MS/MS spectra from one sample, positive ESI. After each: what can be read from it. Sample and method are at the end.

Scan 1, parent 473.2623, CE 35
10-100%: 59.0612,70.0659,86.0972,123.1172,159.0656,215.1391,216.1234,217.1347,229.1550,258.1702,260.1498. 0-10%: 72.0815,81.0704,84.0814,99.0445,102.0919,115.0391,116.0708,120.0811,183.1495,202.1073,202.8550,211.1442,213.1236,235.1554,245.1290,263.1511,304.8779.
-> Small ions: 159.0656 C7H11O4+, 123.1172 C9H15+, 120.0811 C8H10N+, 99.0445 C5H7O2+, 86.0972 C5H12N+, 84.0814 C5H10N+, 81.0704 C6H9+, 72.0815 C4H10N+, 70.0659 C4H8N+. Commonly read as 86.0972 (leucine or isoleucine immonium), 70.0659 (proline immonium), though other structures fit. Formula: undetermined. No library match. Retention 2.1 min.

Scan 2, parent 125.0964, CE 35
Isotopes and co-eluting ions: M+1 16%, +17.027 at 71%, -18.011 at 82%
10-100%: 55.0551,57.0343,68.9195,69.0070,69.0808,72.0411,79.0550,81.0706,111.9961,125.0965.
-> Ion formula probably C8H13O+. Retention 2.1 min.

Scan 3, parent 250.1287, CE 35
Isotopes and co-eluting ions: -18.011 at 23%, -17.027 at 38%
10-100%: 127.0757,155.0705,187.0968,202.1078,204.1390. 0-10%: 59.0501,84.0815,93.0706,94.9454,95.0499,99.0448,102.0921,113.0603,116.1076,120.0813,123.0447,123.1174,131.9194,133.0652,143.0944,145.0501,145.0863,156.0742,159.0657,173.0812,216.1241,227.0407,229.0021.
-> Ion formula probably C10H20NO6+. Estimated probability 0.80. Retention 2.1 min.
Peaks: 99.0448 = C5H7O2+; 102.0921 = C5H12NO+; 113.0603 = C6H9O2+; 116.1076 = C6H14NO+; 123.1174 = C9H15+; 127.0757 = C7H11O2+; 133.0652 = C9H9O+; 145.0501 = C6H9O4+; 145.0863 = C7H13O3+; 155.0705 = C8H11O3+; 173.0812 = C8H13O4+; 187.0968 = C9H15O4+; 202.1078 = C9H16NO4+

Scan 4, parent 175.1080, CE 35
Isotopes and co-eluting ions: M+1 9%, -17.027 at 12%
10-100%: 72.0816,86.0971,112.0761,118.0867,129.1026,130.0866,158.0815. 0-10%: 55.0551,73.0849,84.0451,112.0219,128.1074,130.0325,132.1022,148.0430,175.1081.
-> Tentatively Gly-Val, CC(C)C(NC(=O)CN)C(=O)O or a related isomer (C7H14N2O3, [M+H]+). Likely class: Carboxylic acids and derivatives. Estimated probability 0.53. Retention 2.2 min.
Peaks: 55.0551 = C4H7+; 72.0816 = C4H10N+; 84.0451 = C4H6NO+; 86.0971 = C5H12N+; 112.0761 = C6H10NO+; 118.0867 = C5H12NO2+; 129.1026 = C6H13N2O+; 130.0866 = C6H12NO2+; 158.0815 = C7H12NO3+; 175.1081 = C7H15N2O3+ precursor
Structure candidates for C7H14N2O3 [M+H]+, most likely first: Gly-Val, CC(C)C(NC(=O)CN)C(=O)O, p=53%; Glycylnorvaline, CCCC(NC(=O)CN)C(=O)O, p=4%; other, p=43%

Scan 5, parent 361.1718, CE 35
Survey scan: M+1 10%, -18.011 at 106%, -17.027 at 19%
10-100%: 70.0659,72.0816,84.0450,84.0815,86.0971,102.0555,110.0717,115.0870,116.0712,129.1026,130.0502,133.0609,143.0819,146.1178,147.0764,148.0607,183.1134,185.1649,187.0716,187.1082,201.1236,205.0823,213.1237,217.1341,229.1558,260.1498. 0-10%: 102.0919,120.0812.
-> Candidate ion formulas, none certain: C14H25N4O7+ (score 0.83, explains 100%). If right, neutral C14H24N4O7, [M+H]+. Under C14H25N4O7+: fragments: 260.1498 C12H22NO5+, 229.1558 C11H21N2O3+, 217.1341 C13H17N2O+, 213.1237 C10H17N2O3+, 205.0823 C7H13N2O5+, 201.1236 C9H17N2O3+, 187.1082 C8H15N2O3+, 187.0716 C7H11N2O4+, 185.1649 C10H21N2O+, 183.1134 C9H15N2O2+, 148.0607 C5H10NO4+, 147.0764 C5H11N2O3+, 146.1178 C7H16NO2+, 143.0819 C6H11N2O2+, 133.0609 C4H9N2O3+, 130.0502 C5H8NO3+, 129.1026 C6H13N2O+, 120.0812 C8H10N+, 116.0712 C5H10NO2+, 115.0870 C5H11N2O+, 110.0717 C5H8N3+, 102.0919 C5H12NO+, 102.0555 C4H8NO2+, 86.0971 C5H12N+, 84.0815 C5H10N+, 84.0450 C4H6NO+, 72.0816 C4H10N+, 70.0659 C4H8N+. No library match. Retention 2.2 min.

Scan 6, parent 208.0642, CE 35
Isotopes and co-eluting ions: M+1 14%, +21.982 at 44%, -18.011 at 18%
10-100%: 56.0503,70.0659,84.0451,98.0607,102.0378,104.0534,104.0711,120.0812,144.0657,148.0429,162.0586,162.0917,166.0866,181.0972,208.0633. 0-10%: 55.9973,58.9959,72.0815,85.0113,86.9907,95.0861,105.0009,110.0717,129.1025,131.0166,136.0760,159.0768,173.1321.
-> C7H14NO4S+; most likely C7H13NO4S as [M+H]+. No structure assigned. Likely class: Carboxylic acids and derivatives. Estimated probability 0.99. Retention 2.2 min.
Peaks: 56.0503 = C3H6N+; 58.9959 = C2H3S+; 70.0659 = C4H8N+; 72.0815 = C4H10N+; 84.0451 = C4H6NO+; 85.0113 = C4H5S+; 86.9907 = C3H3OS+; 95.0861 = C7H11+; 98.0607 = C5H8NO+; 102.0378 = C4H8NS+; 104.0534 = C4H10NS+; 104.0711 = C4H10NO2+; 105.0009 = C3H5O2S+; 131.0166 = C5H7O2S+; 144.0657 = C6H10NO3+; 148.0429 = C5H10NO2S+; 162.0586 = C6H12NO2S+; 208.0633 = C7H14NO4S+ precursor
Structure candidates for C7H13NO4S [M+H]+, most likely first: CC(CC(=O)O)NC(CS)C(=O)O (in silico), p=15%; 2-[[(1R)-1-carboxy-2-sulfanylethyl]amino]butanoic acid, CCC(NC(CS)C(=O)O)C(=O)O, p=4%; other, p=81%

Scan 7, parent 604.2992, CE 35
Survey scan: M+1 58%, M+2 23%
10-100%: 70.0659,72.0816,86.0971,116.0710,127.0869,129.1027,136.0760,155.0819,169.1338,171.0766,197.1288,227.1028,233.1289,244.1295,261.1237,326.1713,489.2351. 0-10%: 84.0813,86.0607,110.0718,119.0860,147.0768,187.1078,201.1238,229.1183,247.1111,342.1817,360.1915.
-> Tentatively beta-casochemotide-1, CC(C)C(NC(=O)C1CCCN1C(=O)C(N)Cc1ccc(O)cc1)C(=O)NC(CCC(=O)O)C(=O)N1CCCC1C(=O)O or a related isomer (C29H41N5O9, [M+H]+). Likely class: Polypeptides. Estimated probability 0.52. Retention 2.2 min.
Peaks: 70.0659 = C4H8N+; 72.0816 = C4H10N+; 84.0813 = C5H10N+; 86.0607 = C4H8NO+; 86.0971 = C5H12N+; 110.0718 = C5H8N3+; 116.0710 = C5H10NO2+; 119.0860 = C9H11+; 127.0869 = C6H11N2O+; 129.1027 = C6H13N2O+; 136.0760 = C8H10NO+; 147.0768 = C5H11N2O3+; 155.0819 = C7H11N2O2+; 169.1338 = C9H17N2O+; 171.0766 = C7H11N2O3+; 187.1078 = C8H15N2O3+; 197.1288 = C10H17N2O2+; 201.1238 = C9H17N2O3+; 227.1028 = C10H15N2O4+; 229.1183 = C10H17N2O4+; 233.1289 = C13H17N2O2+; 244.1295 = C10H18N3O4+; 261.1237 = C14H17N2O3+; 326.1713 = C15H24N3O5+; 342.1817 = C19H24N3O3+; 489.2351 = C24H33N4O7+
Structure candidates for C29H41N5O9 [M+H]+, most likely first: beta-casochemotide-1, CC(C)C(NC(=O)C1CCCN1C(=O)C(N)Cc1ccc(O)cc1)C(=O)NC(CCC(=O)O)C(=O)N1CCCC1C(=O)O, p=43%; other, p=57%

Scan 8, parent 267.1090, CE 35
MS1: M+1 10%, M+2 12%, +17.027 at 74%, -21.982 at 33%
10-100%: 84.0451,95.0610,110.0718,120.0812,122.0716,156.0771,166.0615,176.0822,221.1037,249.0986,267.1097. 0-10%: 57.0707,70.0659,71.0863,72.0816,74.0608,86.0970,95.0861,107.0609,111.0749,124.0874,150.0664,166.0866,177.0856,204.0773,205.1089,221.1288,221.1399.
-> Tentatively O=C1CCC(C(=O)NC(Cc2cnc[nH]2)C(=O)O)N1 or a related isomer (C11H14N4O4, [M+H]+). Likely class: Carboxylic acids and derivatives. Estimated probability 0.51. Retention 2.2 min.
Peaks: 70.0659 = C4H8N+; 72.0816 = C4H10N+; 74.0608 = C3H8NO+; 84.0451 = C4H6NO+; 86.0970 = C5H12N+; 95.0610 = C5H7N2+; 95.0861 = C7H11+; 107.0609 = C6H7N2+; 110.0718 = C5H8N3+; 120.0812 = C8H10N+; 122.0716 = C6H8N3+; 150.0664 = C7H8N3O+; 156.0771 = C6H10N3O2+; 166.0615 = C7H8N3O2+; 166.0866 = C9H12NO2+; 176.0822 = C9H10N3O+; 204.0773 = C10H10N3O2+; 221.1037 = C10H13N4O2+; 249.0986 = C11H13N4O3+; 267.1097 = C11H15N4O4+ precursor
Structure candidates for C11H14N4O4 [M+H]+, most likely first: O=C1CCC(C(=O)NC(Cc2cnc[nH]2)C(=O)O)N1, p=43%; other, p=57%

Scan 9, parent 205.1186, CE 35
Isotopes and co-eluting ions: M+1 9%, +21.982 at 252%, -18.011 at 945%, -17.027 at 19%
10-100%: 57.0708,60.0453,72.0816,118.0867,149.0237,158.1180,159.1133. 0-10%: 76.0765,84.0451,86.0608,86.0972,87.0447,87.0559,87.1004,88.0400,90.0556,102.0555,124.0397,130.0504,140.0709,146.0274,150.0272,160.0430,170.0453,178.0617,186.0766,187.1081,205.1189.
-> C8H17N2O4+; most likely C8H16N2O4 as [M+H]+. No structure assigned. Likely class: Carboxylic acids and derivatives. Estimated probability 0.98. Retention 2.3 min.
Peaks: 57.0708 = C4H9+; 60.0453 = C2H6NO+; 72.0816 = C4H10N+; 76.0765 = C3H10NO+; 84.0451 = C4H6NO+; 86.0608 = C4H8NO+; 86.0972 = C5H12N+; 87.0447 = C4H7O2+; 88.0400 = C3H6NO2+; 102.0555 = C4H8NO2+; 118.0867 = C5H12NO2+; 124.0397 = C6H6NO2+; 130.0504 = C5H8NO3+; 140.0709 = C7H10NO2+; 159.1133 = C7H15N2O2+; 187.1081 = C8H15N2O3+; 205.1189 = C8H17N2O4+ precursor

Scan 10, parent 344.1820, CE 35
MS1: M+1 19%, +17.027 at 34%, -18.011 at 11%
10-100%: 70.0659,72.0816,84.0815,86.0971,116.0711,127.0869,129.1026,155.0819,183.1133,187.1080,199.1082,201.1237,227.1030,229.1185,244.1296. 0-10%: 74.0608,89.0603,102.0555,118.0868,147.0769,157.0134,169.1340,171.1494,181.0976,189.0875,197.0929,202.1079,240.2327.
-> Candidate ion formulas, none certain: C15H26N3O6+ (score 0.82, explains 97%). If right, neutral C15H25N3O6, [M+H]+. Under C15H26N3O6+: fragment formulas: 244.1296 C10H18N3O4+, 229.1185 C10H17N2O4+, 227.1030 C10H15N2O4+, 202.1079 C9H16NO4+, 201.1237 C9H17N2O3+, 199.1082 C9H15N2O3+, 197.0929 C9H13N2O3+, 189.0875 C7H13N2O4+, 187.1080 C8H15N2O3+, 183.1133 C9H15N2O2+, 181.0976 C9H13N2O2+, 171.1494 C9H19N2O+, 169.1340 C9H17N2O+, 157.0134 C6H5O5+, 155.0819 C7H11N2O2+, 147.0769 C5H11N2O3+, 129.1026 C6H13N2O+, 127.0869 C6H11N2O+, 118.0868 C5H12NO2+, 116.0711 C5H10NO2+, 102.0555 C4H8NO2+, 89.0603 C4H9O2+, 86.0971 C5H12N+, 84.0815 C5H10N+, 72.0816 C4H10N+, 70.0659 C4H8N+. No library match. Retention 2.3 min.

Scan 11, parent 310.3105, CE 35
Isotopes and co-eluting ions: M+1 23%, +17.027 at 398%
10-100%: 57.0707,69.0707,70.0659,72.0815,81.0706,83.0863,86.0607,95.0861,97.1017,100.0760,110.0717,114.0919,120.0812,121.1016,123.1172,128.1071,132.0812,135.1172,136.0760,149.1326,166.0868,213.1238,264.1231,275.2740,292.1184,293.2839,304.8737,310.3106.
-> Ion formula probably C20H40NO+. Estimated probability 0.77. Retention 2.4 min.
Peaks: 57.0707 = C4H9+; 69.0707 = C5H9+; 70.0659 = C4H8N+; 72.0815 = C4H10N+; 81.0706 = C6H9+; 83.0863 = C6H11+; 86.0607 = C4H8NO+; 95.0861 = C7H11+; 97.1017 = C7H13+; 100.0760 = C5H10NO+; 114.0919 = C6H12NO+; 121.1016 = C9H13+; 123.1172 = C9H15+; 128.1071 = C7H14NO+; 135.1172 = C10H15+; 149.1326 = C11H17+; 275.2740 = C20H35+; 310.3106 = C20H40NO+ precursor

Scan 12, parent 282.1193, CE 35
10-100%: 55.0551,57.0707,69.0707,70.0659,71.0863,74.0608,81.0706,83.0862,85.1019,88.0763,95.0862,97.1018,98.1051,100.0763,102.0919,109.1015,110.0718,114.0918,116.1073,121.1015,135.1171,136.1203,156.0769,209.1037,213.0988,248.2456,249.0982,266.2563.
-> Small ions: 156.0769 C6H10N3O2+, 116.1073 C6H14NO+, 114.0918 C6H12NO+, 110.0718 C5H8N3+, 102.0919 C5H12NO+, 100.0763 C5H10NO+, 88.0763 C4H10NO+, 81.0706 C6H9+, 74.0608 C3H8NO+, 71.0863 C5H11+, 70.0659 C4H8N+, 69.0707 C5H9+. Commonly read as 110.0718 (histidine immonium), 70.0659 (proline immonium), though other structures fit. Candidate ion formulas, none certain: C11H16N5O4+ (score 0.15, explains 81%). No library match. The spectrum may be mixed. Retention 2.4 min.

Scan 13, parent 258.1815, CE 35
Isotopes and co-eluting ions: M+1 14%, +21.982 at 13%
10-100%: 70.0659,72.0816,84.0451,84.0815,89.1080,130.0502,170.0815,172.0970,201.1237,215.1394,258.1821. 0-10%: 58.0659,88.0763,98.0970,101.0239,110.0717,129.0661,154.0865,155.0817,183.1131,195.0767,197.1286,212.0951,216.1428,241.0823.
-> Ion formula probably C12H24N3O3+. Estimated probability 0.51. Retention 2.4 min.
Peaks: 70.0659 = C4H8N+; 72.0816 = C4H10N+; 84.0451 = C4H6NO+; 84.0815 = C5H10N+; 89.1080 = C4H13N2+; 98.0970 = C6H12N+; 130.0502 = C5H8NO3+; 154.0865 = C8H12NO2+; 170.0815 = C8H12NO3+; 172.0970 = C8H14NO3+; 183.1131 = C9H15N2O2+; 201.1237 = C9H17N2O3+; 215.1394 = C10H19N2O3+; 258.1821 = C12H24N3O3+ precursor

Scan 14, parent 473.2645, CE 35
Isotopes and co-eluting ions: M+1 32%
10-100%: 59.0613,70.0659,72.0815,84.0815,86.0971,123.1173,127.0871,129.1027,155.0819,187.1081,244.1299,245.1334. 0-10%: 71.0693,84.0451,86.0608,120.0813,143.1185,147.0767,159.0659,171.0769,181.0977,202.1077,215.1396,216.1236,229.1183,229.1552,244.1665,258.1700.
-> Small ions: 159.0659 C7H11O4+, 155.0819 C7H11N2O2+, 147.0767 C5H11N2O3+, 143.1185 C7H15N2O+, 129.1027 C6H13N2O+, 127.0871 C6H11N2O+, 123.1173 C9H15+, 120.0813 C8H10N+, 86.0971 C5H12N+, 86.0608 C4H8NO+, 84.0815 C5H10N+, 84.0451 C4H6NO+, 72.0815 C4H10N+, 70.0659 C4H8N+. Commonly read as 86.0971 (leucine or isoleucine immonium), 84.0815 (lysine or pipecolate immonium), 70.0659 (proline immonium), though other structures fit. Formula: undetermined. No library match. Retention 2.4 min.

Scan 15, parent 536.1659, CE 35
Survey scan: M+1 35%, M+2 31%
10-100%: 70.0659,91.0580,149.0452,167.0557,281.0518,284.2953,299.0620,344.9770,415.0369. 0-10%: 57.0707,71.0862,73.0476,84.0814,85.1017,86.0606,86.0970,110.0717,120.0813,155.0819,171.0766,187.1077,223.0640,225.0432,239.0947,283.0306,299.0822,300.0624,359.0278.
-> Small ions: 149.0452 C5H9O5+, 70.0659 C4H8N+. Commonly read as 70.0659 (proline immonium), though other structures fit. Formula: undetermined. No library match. Retention 2.4 min.

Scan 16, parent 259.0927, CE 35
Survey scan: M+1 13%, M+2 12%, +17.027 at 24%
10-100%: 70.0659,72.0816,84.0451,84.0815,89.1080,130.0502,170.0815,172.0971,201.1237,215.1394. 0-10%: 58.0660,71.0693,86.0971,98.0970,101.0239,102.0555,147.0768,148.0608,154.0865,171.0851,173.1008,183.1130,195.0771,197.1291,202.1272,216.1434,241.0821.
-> Ion formula probably C10H15N2O6+. Estimated probability 0.86. Retention 2.4 min.
Peaks: 70.0659 = C4H8N+; 72.0816 = C4H10N+; 84.0451 = C4H6NO+; 84.0815 = C5H10N+; 98.0970 = C6H12N+; 130.0502 = C5H8NO3+; 154.0865 = C8H12NO2+; 170.0815 = C8H12NO3+; 172.0971 = C8H14NO3+; 241.0821 = C10H13N2O5+

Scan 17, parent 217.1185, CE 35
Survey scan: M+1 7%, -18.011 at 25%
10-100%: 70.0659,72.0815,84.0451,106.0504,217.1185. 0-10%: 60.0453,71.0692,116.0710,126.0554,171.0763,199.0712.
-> Tentatively prolylthreonine, CC(O)C(NC(=O)C1CCCN1)C(=O)O or a related isomer (C9H16N2O4, [M+H]+). Likely class: Carboxylic acids and derivatives. Estimated probability 0.66. Retention 2.5 min.
Peaks: 60.0453 = C2H6NO+; 70.0659 = C4H8N+; 72.0815 = C4H10N+; 84.0451 = C4H6NO+; 106.0504 = C3H8NO3+; 116.0710 = C5H10NO2+; 217.1185 = C9H17N2O4+ precursor
Structure candidates for C9H16N2O4 [M+H]+, most likely first: prolylthreonine, CC(O)C(NC(=O)C1CCCN1)C(=O)O, p=66%; CC(CO)(NC(=O)C1CCCN1)C(=O)O, p=3%; other, p=31%

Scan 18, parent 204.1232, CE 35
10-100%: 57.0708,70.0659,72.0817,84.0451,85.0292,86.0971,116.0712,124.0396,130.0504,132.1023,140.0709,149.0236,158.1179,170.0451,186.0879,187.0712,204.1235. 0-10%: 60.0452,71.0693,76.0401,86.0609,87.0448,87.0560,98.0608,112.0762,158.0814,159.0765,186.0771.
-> The ion is C9H18NO4+. Likely class: Carboxylic acids and derivatives. Estimated probability 1.00. The spectrum may be mixed. Retention 2.5 min.
Peaks: 57.0708 = C4H9+; 60.0452 = C2H6NO+; 70.0659 = C4H8N+; 72.0817 = C4H10N+; 76.0401 = C2H6NO2+; 84.0451 = C4H6NO+; 85.0292 = C4H5O2+; 86.0609 = C4H8NO+; 86.0971 = C5H12N+; 87.0448 = C4H7O2+; 98.0608 = C5H8NO+; 112.0762 = C6H10NO+; 116.0712 = C5H10NO2+; 124.0396 = C6H6NO2+; 130.0504 = C5H8NO3+; 132.1023 = C6H14NO2+; 140.0709 = C7H10NO2+; 158.0814 = C7H12NO3+; 158.1179 = C8H16NO2+; 204.1235 = C9H18NO4+ precursor

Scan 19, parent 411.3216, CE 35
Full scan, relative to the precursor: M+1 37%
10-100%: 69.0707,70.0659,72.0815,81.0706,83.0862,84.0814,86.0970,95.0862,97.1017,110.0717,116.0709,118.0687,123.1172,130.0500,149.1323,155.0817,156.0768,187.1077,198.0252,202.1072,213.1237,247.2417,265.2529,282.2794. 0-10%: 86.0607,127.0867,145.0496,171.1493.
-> Ion formula probably C23H43N2O4+. Estimated probability 0.50. Retention 2.5 min.
Peaks: 69.0707 = C5H9+; 70.0659 = C4H8N+; 72.0815 = C4H10N+; 81.0706 = C6H9+; 83.0862 = C6H11+; 84.0814 = C5H10N+; 86.0607 = C4H8NO+; 86.0970 = C5H12N+; 95.0862 = C7H11+; 97.1017 = C7H13+; 116.0709 = C5H10NO2+; 123.1172 = C9H15+; 127.0867 = C6H11N2O+; 130.0500 = C5H8NO3+; 145.0496 = C6H9O4+; 149.1323 = C11H17+; 155.0817 = C7H11N2O2+; 171.1493 = C9H19N2O+; 187.1077 = C8H15N2O3+; 202.1072 = C9H16NO4+; 213.1237 = C10H17N2O3+; 265.2529 = C18H33O+; 282.2794 = C18H36NO+

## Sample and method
Organism or sample type: Bacteroides fragilis
Instrument: Thermo Q-Exactive HF
Study design: Stable isotope-resolved metabolomics of polyamine biosynthesis by gut microbes. Fecal microbes from healthy humans and mice, and single Bacteroides strains, were incubated anaerobically with 13C-labelled inulin. Human and mouse microbiomes are compared.
This injection: strain: ATCC 25285; method: HILIC-HRMS; treatment: 13C-labelled inulin tracer; time: 24 h; material: microbial cells
Data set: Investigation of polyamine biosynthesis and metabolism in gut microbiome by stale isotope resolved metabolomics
